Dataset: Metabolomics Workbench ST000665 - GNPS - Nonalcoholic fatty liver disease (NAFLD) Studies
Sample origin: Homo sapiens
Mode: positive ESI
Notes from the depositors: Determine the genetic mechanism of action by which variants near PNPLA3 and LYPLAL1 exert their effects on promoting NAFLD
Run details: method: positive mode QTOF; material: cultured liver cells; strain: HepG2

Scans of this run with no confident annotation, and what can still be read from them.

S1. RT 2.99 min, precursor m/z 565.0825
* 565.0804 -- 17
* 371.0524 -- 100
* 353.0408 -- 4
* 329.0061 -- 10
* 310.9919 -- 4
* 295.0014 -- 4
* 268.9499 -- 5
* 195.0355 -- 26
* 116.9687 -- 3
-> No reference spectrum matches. Tentative formulas, best first: C16H27N2O16P2+ 0.10.

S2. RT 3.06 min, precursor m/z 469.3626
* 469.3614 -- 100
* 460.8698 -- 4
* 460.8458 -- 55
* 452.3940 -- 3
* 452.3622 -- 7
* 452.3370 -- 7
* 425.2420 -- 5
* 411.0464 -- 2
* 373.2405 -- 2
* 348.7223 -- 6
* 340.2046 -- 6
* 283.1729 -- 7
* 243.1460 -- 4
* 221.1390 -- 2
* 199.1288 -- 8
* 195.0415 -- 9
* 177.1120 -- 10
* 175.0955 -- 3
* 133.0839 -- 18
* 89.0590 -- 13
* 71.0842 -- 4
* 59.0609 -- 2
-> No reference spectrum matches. No confident formula. Neutral losses: NH3 to 452.3370. Low-mass fragments fit 89.0590 C4H9O2+. Commonly read as 89.0590 (polyethylene glycol unit), though other structures fit.

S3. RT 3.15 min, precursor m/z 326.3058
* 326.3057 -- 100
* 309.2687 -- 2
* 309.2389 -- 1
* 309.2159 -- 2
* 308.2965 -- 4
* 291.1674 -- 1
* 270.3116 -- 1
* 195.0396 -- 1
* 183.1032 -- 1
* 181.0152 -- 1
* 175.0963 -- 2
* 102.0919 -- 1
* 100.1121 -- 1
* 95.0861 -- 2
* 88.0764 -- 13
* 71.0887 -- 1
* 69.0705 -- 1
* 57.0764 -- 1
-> Ion C20H40NO2+, likely [M+H]+ of C20H39NO2; structure open.
Peak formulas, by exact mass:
326.3057 = C20H40NO2+ precursor
308.2965 = C20H38NO+ (H2O lost)
102.0919 = C5H12NO+
100.1121 = C6H14N+
95.0861 = C7H11+
88.0764 = C4H10NO+
69.0705 = C5H9+

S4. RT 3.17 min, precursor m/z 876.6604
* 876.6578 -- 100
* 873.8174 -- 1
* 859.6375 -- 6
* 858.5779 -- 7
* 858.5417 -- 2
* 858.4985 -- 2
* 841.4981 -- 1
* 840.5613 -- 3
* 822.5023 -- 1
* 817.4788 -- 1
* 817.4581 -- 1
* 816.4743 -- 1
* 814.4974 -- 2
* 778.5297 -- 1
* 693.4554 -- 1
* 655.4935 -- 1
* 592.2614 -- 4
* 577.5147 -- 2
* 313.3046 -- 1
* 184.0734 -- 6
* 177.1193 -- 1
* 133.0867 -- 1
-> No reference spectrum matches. No confident formula. Neutral losses: NH3 to 859.6375. Low-mass fragments fit 133.0867 C6H13O3+. Commonly read as 133.0867 (polyethylene glycol unit), though other structures fit.

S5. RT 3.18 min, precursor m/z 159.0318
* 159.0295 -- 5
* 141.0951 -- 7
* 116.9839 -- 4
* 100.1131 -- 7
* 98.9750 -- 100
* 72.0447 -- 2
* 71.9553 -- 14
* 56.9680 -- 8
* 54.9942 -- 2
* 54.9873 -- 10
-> Likely inorganic or metal-containing ion.

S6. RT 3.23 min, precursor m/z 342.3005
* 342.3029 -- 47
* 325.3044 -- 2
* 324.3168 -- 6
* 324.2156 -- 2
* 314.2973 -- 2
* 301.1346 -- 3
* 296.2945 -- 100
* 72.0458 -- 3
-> Tentatively CCCCCCCCCCCCCCCN1CC(O)CC1C(=O)O or a related isomer (C20H39NO3, [M+H]+).
Possible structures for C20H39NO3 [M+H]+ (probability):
CCCCCCCCCCCCCCCN1CC(O)CC1C(=O)O 0.51
2-acetamidooctadecanoic acid, CCCCCCCCCCCCCCCCC(NC(C)=O)C(=O)O 0.04
other 0.45
Peak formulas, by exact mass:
342.3029 = C20H40NO3+ precursor
296.2945 = C19H38NO+ (CH2O2 lost)

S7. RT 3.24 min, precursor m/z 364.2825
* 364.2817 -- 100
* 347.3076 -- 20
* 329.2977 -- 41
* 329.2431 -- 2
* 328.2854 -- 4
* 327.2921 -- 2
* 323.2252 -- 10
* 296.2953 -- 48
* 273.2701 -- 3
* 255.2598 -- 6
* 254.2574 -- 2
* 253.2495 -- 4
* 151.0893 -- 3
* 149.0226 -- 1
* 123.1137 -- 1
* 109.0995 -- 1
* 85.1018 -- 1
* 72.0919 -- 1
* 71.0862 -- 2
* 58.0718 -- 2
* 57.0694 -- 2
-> Ion formula probably C20H39NNaO3+. Another ion of the same compound would help confirm this.

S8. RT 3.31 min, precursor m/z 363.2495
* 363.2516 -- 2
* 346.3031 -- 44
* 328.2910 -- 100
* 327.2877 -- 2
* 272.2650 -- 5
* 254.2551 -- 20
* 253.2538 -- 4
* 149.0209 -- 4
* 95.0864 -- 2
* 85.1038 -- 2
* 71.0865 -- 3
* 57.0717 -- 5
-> Ion formula probably C22H35O4+. Much of the strong signal is not assigned to this ion.

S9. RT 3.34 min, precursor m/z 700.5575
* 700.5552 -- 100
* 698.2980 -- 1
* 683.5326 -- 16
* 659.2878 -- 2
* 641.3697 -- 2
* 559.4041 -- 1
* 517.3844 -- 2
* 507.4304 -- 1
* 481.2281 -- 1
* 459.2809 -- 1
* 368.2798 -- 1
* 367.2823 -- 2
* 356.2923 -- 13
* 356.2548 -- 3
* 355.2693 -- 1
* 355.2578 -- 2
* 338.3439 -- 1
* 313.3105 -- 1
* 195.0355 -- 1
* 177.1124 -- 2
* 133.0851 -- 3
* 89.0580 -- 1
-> Tentatively CCCCCCCCCCCCCCCCOCCOCCOCCOCCOCCOCCOCCOCCOCCOCCO or a related isomer (C36H74O11, [M+NH4]+).
Possible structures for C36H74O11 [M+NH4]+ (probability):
CCCCCCCCCCCCCCCCOCCOCCOCCOCCOCCOCCOCCOCCOCCOCCO 0.65
other 0.35
Peak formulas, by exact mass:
700.5552 = C36H78NO11+ precursor
683.5326 = C36H75O11+ (NH3 lost)
459.2809 = C20H43O11+
338.3439 = C22H44NO+
313.3105 = C20H41O2+
177.1124 = C8H17O4+
133.0851 = C6H13O3+

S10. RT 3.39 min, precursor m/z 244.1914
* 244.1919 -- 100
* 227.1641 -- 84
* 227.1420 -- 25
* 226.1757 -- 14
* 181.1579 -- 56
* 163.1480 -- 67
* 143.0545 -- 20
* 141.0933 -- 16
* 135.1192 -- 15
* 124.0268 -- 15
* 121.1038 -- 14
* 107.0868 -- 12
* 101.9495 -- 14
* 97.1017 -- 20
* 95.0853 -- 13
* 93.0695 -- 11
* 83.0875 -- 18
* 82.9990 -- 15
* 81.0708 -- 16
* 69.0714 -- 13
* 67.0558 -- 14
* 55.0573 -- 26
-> Ion formula C13H26NO3+; adduct and structure open. This scan alone may not settle the call.
Peak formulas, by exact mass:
244.1919 = C13H26NO3+ precursor
227.1641 = C13H23O3+ (NH3 lost)
181.1579 = C12H21O+ (CH5NO2 lost)
163.1480 = C12H19+ (CH7NO3 lost)
107.0868 = C8H11+ (C5H15NO3 lost)
97.1017 = C7H13+ (C6H13NO3 lost)
95.0853 = C7H11+ (C6H15NO3 lost)
93.0695 = C7H9+ (C6H17NO3 lost)
81.0708 = C6H9+ (C7H17NO3 lost)

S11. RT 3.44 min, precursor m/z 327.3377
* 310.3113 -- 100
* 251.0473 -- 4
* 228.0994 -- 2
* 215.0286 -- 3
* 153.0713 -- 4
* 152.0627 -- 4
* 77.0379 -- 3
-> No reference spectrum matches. Tentative formulas, best first: C20H43N2O+ 0.83. If right, neutral C20H42N2O, [M+H]+. Neutral losses: NH3 to 310.3113.

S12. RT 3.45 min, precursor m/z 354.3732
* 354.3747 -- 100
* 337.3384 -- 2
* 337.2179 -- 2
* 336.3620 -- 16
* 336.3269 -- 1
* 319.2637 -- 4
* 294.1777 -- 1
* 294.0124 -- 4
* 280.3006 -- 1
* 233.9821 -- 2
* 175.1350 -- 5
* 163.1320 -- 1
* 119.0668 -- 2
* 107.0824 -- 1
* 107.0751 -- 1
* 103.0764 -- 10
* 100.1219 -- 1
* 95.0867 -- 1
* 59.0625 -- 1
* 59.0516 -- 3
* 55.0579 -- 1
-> Ion formula probably C23H48NO+.

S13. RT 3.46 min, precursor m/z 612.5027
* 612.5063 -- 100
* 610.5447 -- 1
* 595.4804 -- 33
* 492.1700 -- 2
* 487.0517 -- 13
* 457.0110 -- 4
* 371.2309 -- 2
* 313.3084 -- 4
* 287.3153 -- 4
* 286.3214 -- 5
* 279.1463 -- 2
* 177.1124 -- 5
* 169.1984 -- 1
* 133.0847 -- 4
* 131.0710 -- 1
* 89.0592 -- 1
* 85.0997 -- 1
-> Ion C32H70NO9+, likely [M+NH4]+ of C32H66O9; structure open. This scan alone may not settle the call.
Possible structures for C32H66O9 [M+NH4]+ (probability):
CCCCCCCCCCCCCCCCOCCOCCOCCOCCOCCOCCOCCOCCO 0.25
other 0.75
Peak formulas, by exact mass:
612.5063 = C32H70NO9+ precursor
595.4804 = C32H67O9+ (NH3 lost)

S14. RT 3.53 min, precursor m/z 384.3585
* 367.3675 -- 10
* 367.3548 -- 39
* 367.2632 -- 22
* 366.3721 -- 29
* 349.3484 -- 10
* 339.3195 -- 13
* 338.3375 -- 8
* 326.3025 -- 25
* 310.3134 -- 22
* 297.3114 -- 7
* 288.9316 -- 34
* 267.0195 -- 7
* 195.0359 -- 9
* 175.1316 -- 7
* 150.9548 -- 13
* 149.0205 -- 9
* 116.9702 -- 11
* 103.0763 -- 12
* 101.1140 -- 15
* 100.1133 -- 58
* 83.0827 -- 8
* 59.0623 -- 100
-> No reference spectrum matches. No confident formula. Low-mass fragments fit 103.0763 C5H11O2+, 100.1133 C6H14N+.

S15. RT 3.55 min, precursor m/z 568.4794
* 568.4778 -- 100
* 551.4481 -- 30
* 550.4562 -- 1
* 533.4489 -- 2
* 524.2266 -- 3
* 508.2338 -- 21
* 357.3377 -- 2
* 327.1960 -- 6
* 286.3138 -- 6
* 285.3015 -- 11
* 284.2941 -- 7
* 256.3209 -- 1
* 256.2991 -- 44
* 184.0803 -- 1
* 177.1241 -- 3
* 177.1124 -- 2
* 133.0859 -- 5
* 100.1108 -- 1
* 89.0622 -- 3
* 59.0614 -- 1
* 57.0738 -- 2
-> Ion formula probably C30H66NO8+. The call may need more than this one scan.
Peak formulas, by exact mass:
568.4778 = C30H66NO8+ precursor
284.2941 = C18H38NO+
256.2991 = C17H38N+

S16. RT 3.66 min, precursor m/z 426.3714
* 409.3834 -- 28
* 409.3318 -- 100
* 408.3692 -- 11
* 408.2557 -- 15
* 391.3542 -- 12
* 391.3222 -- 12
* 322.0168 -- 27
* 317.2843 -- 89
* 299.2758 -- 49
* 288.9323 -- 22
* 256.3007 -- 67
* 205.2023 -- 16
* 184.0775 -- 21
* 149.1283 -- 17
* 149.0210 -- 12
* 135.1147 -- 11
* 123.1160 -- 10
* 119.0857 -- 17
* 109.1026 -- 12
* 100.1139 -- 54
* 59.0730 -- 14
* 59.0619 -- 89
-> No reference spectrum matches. No confident formula. Low-mass fragments fit 149.1283 C6H17N2O2+, 119.0857 C9H11+.

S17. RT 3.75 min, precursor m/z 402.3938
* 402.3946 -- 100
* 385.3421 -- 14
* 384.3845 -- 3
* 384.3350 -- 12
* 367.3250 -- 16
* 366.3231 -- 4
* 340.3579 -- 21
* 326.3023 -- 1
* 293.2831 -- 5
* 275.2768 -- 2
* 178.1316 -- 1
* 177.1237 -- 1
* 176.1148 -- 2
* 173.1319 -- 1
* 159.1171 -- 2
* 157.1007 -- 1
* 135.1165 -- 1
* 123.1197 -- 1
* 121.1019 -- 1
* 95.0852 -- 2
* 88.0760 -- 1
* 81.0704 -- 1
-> Ion C24H52NO3+, likely [M+H]+ of C24H51NO3; structure open.

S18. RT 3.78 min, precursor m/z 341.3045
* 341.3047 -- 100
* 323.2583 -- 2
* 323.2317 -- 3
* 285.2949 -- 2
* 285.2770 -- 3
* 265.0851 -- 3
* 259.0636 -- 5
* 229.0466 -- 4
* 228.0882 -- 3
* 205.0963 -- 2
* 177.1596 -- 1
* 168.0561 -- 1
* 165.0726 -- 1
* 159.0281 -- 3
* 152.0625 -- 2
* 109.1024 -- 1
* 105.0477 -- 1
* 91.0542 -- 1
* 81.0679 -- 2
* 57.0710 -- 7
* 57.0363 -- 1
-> Ion formula probably C21H41O3+.

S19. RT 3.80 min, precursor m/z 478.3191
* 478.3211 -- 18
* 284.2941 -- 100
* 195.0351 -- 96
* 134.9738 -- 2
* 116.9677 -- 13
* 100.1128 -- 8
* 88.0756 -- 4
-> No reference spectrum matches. Tentative formulas, best first: C24H48NO6S+ 0.24. Low-mass fragments fit 100.1128 C6H14N+.

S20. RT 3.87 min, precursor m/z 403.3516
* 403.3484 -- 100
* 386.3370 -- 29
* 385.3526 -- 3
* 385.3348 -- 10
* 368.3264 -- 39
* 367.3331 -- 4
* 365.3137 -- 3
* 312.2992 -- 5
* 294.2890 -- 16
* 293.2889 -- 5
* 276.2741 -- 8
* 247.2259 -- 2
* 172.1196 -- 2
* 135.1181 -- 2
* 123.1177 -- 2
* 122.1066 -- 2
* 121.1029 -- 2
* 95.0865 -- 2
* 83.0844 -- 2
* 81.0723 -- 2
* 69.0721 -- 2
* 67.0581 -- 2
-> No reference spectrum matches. No confident formula. Neutral losses: 2 H2O to 367.3331. Low-mass fragments fit 135.1181 C10H15+.

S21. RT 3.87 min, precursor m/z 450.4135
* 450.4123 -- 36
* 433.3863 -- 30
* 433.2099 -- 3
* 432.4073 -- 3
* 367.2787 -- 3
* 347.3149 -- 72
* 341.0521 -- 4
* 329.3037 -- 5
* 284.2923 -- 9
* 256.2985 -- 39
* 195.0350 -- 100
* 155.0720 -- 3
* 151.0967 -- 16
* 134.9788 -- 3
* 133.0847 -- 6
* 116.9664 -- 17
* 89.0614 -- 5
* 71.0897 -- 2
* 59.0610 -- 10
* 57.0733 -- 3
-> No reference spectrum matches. No confident formula. Neutral losses: NH3 to 433.3863. Low-mass fragments fit 59.0610 C2H7N2+.

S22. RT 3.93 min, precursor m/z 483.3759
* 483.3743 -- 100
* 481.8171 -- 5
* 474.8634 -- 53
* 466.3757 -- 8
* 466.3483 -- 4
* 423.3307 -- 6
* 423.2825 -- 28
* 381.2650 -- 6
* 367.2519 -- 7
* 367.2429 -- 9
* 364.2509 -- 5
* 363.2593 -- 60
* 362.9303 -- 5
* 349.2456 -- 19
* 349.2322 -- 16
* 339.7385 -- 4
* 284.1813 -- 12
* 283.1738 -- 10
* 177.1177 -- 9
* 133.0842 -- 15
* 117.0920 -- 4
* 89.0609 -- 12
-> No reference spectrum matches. No confident formula. Low-mass fragments fit 117.0920 C6H13O2+, 89.0609 C4H9O2+. Commonly read as 89.0609 (polyethylene glycol unit), though other structures fit.
